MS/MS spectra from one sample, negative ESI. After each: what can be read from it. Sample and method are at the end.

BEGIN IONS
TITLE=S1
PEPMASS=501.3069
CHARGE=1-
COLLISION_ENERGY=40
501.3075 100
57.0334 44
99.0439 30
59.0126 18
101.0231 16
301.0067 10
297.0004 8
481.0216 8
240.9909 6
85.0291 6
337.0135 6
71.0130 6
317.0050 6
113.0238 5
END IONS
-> Not annotated. The spectrum may be mixed. Retention time: 364 s.

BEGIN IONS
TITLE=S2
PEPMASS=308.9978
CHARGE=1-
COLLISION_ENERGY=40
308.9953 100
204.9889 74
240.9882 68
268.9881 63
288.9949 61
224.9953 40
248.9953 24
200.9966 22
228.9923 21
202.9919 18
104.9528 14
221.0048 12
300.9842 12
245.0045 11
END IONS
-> Ion formula probably C7H5F7NaO4-. Another ion of the same compound would help confirm this. Confidence 0.66. Retention time: 365 s.
Assigned peaks: 200.9966 C6H2F5O2-; 202.9919 C6HF6O-; 240.9882 C6H3F5NaO3- (CH2F2O lost); 245.0045 C5H4F7O3- (C2HNaO lost); 248.9953 C5H4F6NaO3- (C2HFO lost); 308.9953 precursor

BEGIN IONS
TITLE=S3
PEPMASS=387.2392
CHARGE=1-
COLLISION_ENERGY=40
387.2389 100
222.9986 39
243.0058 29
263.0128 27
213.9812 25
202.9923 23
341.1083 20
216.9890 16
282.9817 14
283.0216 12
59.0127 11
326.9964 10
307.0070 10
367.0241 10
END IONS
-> Unknown. The spectrum may be mixed. Retention time: 364 s.

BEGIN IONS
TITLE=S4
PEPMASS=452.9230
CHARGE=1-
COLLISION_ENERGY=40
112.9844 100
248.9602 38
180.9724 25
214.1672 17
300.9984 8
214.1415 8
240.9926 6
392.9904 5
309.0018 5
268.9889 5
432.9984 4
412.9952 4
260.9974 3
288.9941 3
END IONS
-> Reads as salt cluster ion (C7H7O14Na6-). A better scan would help confirm this. Confidence 0.89. The spectrum may be mixed. Retention time: 369 s.

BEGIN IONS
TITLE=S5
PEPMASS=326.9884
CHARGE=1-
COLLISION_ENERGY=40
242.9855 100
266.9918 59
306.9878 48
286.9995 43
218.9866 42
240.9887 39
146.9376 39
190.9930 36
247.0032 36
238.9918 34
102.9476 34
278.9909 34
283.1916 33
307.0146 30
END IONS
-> No confident match or formula. The spectrum may be mixed. Retention time: 366 s.

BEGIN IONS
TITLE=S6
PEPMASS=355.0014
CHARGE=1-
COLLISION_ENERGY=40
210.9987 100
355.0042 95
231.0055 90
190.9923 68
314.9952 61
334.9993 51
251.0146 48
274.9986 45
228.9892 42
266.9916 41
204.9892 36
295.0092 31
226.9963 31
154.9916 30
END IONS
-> Reads as cobalt adduct ion (CoC9H16N2O7S-). Confidence 0.51. The spectrum may be mixed. Retention time: 366 s.

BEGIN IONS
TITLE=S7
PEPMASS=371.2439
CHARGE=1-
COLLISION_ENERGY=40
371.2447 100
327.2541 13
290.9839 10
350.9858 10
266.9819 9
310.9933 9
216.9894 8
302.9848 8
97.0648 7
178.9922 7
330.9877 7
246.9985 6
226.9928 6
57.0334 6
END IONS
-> No confident match or formula. The spectrum may be mixed. Retention time: 367 s.

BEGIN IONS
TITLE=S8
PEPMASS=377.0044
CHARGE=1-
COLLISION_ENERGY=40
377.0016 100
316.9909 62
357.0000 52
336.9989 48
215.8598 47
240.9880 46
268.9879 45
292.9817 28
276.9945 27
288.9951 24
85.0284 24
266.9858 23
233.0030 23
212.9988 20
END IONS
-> Unassigned. The spectrum may be mixed. Retention time: 364 s.

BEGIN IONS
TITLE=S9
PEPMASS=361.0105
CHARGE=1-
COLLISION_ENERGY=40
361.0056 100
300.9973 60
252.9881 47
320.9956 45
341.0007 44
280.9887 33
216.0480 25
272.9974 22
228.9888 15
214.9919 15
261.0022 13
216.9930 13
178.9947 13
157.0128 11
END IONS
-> Mass differences fit HF to 341.0007. The spectrum may be mixed. Retention time: 364 s.

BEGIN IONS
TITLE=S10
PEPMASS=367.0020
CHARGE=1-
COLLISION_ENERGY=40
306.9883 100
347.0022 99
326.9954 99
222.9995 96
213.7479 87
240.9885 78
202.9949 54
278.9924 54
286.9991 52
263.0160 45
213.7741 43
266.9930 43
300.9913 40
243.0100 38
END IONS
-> Likely metal adduct ion. Confidence 0.60. The spectrum may be mixed. Retention time: 364 s.

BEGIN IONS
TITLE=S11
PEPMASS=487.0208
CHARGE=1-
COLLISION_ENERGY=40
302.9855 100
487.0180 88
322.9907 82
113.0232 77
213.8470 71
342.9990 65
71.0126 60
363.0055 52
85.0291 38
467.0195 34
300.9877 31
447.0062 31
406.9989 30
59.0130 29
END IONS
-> Unknown. The spectrum may be mixed. Retention time: 371 s.

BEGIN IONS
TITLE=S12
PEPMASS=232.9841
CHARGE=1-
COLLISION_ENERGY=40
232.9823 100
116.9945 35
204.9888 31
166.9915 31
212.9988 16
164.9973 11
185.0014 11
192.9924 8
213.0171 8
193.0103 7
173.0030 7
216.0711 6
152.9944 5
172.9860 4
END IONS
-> Ion formula probably C7F7O-. Confidence 0.66. Retention time: 365 s.
Assigned peaks: 116.9945 C5F3-; 166.9915 C6F5- (CF2O lost); 204.9888 C6F7- (CO lost); 232.9823 precursor

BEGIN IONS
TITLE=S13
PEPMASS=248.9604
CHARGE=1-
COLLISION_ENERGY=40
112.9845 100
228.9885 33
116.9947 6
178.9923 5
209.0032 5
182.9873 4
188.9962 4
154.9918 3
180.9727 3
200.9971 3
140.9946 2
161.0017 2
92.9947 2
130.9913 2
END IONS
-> Reads as salt cluster ion (C4O4F6Na-). Confidence 0.97. Retention time: 371 s.

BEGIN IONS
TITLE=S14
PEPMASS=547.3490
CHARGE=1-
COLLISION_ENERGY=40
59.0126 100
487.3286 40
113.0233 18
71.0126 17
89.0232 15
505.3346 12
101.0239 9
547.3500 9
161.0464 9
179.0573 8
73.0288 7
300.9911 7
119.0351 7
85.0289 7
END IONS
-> Mass differences fit C2H2O to 505.3346. Retention time: 371 s.

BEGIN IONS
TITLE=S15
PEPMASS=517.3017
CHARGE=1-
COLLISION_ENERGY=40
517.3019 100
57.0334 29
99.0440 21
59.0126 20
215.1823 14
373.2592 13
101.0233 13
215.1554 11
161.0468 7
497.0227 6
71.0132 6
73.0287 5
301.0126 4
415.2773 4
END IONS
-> Unassigned. Retention time: 371 s.

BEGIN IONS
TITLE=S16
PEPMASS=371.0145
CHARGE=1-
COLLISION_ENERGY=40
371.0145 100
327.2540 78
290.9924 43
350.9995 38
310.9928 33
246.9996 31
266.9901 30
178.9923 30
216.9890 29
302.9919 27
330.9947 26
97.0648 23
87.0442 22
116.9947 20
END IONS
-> Not annotated. The spectrum may be mixed. Retention time: 365 s.

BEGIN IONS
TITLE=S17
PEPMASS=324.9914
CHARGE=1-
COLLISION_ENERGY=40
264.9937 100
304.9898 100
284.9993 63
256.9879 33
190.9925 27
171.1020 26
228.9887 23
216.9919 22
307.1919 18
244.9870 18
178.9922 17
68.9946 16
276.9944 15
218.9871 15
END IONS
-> Not annotated. The spectrum may be mixed. Retention time: 371 s.

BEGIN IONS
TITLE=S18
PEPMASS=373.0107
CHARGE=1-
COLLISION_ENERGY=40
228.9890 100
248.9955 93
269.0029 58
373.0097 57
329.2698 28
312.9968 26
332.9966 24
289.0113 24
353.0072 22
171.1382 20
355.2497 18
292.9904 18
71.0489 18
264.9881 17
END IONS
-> Not annotated. The spectrum may be mixed. Retention time: 363 s.

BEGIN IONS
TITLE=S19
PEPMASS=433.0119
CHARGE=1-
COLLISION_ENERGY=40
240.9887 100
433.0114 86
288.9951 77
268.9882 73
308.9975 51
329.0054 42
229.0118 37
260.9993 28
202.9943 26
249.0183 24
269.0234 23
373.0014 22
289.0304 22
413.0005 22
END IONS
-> Candidate ion formulas, none certain: C15H14ClN2O9S- (92% of fragment height). The spectrum may be mixed. Retention time: 364 s.

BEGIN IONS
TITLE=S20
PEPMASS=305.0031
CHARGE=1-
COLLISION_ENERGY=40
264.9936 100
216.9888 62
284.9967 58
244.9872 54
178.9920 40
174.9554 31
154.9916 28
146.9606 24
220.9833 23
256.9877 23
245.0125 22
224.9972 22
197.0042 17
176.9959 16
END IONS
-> Likely metal adduct ion. Confidence 0.66. The spectrum may be mixed. Retention time: 364 s.

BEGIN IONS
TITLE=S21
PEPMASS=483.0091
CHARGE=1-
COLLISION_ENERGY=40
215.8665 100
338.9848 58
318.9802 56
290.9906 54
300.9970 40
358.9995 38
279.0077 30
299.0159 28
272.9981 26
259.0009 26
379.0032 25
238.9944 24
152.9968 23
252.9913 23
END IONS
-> Not annotated. The spectrum may be mixed. Retention time: 367 s.

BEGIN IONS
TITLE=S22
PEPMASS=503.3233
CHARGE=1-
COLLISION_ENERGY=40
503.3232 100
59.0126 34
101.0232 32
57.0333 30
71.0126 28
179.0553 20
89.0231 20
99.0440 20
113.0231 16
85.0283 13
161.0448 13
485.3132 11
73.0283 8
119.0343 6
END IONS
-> Candidate ion formulas, none certain: C27H43N4O5- (79% of fragment height). The spectrum may be mixed. Retention time: 366 s.

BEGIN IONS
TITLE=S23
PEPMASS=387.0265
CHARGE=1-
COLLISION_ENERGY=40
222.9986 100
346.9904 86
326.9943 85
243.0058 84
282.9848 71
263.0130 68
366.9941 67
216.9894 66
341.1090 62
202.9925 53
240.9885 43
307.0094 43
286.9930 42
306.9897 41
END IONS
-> Likely metal adduct ion. Confidence 0.56. The spectrum may be mixed. Retention time: 373 s.

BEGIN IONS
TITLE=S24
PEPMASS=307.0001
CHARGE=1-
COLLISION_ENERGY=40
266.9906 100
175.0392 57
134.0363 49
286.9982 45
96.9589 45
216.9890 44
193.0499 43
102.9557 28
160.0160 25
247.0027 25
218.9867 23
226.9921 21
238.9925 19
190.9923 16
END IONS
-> Unassigned. The spectrum may be mixed. Retention time: 367 s.

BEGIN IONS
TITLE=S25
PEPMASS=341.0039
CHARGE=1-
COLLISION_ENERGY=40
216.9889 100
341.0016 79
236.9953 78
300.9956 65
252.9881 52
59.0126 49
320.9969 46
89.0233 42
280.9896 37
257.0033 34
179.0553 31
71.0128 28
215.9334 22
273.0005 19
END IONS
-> Not annotated. The spectrum may be mixed. Retention time: 367 s.

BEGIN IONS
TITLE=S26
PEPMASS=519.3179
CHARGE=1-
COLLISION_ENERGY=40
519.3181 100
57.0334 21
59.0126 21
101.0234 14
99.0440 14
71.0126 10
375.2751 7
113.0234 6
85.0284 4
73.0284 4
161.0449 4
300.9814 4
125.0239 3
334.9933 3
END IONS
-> Candidate ion formulas, none certain: C27H43N4O6- (80% of fragment height). Retention time: 367 s.

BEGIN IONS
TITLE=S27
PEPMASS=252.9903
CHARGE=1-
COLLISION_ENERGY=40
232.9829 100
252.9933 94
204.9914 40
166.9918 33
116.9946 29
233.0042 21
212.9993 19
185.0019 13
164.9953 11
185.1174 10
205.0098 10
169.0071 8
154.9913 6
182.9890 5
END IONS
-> Reads as copper adduct ion (CuC9H11O3Na-). Confidence 0.60. Retention time: 365 s.

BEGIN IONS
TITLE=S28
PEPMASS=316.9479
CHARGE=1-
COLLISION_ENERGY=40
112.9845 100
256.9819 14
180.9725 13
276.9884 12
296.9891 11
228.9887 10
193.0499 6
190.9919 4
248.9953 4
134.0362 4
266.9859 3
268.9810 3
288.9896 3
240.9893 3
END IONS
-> Reads as salt cluster ion (C5HO6F6Na2-). Confidence 0.86. Retention time: 367 s.

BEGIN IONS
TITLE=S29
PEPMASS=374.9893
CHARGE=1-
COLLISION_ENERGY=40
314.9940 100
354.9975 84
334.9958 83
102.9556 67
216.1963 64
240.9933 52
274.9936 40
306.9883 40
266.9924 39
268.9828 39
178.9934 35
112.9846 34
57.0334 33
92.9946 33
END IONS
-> No annotation. The spectrum may be mixed. Retention time: 370 s.

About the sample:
Organism or sample type: Triticum aestivum
Mass spectrometer: Thermo Q Exactive HF-X Orbitrap
Study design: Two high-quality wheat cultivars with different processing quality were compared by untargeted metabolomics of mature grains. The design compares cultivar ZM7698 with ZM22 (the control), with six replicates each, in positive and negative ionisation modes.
Sample metadata: material: grain; extract: 80% methanol; strain: Zhengmai 7698; method: negative polarity, C18; cultivar: ZM7698
Title: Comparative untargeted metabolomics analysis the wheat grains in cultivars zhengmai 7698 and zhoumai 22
